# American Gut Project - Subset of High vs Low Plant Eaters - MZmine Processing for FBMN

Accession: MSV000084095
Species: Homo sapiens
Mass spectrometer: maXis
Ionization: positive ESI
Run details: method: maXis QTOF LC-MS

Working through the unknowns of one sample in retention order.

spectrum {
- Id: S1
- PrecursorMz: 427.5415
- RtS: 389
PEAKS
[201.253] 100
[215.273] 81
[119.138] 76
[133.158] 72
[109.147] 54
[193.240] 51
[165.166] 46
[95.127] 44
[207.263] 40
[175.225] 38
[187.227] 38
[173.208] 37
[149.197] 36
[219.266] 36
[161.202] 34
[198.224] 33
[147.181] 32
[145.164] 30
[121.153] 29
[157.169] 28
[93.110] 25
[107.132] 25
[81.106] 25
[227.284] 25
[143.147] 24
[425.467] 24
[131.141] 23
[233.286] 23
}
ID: Not annotated.

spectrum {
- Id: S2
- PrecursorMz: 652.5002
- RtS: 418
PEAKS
[171.138] 100 <C10H19O2+>
[227.200] 98 <C14H27O2+>
[652.500] 35 <C34H70NO10+ (precursor)>
[311.295] 35 <C20H39O2+>
[228.206] 12
[172.142] 10
[312.297] 9
[255.231] 7
[133.085] 5
[143.107] 5 <C8H15O2+>
[283.267] 3
[513.341] 3
[89.062] 3
[177.114] 2
[635.471] 2
}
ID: [M+NH4]+ of C34H66O10; a weak lead is CCCCCCCCCCCC(=O)OCCOCCOCCOCCOCCOCCOCCOC(=O)CCCCCCC or something close to it. Class: Fatty Acyls. Estimated probability 0.66.
Chance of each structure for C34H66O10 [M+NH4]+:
66% CCCCCCCCCCCC(=O)OCCOCCOCCOCCOCCOCCOCCOC(=O)CCCCCCC
34% none of these

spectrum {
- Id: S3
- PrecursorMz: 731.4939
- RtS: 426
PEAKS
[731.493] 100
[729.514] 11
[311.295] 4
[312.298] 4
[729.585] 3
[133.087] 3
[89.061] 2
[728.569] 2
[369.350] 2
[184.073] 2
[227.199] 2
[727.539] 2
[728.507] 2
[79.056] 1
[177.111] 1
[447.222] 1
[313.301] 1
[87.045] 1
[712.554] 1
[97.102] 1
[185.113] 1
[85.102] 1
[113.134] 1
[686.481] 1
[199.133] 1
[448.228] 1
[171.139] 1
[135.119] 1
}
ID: By mass alone: 171.139 C10H19O2+, 133.087 C6H13O3+, 97.102 C7H13+, 87.045 C4H7O2+.
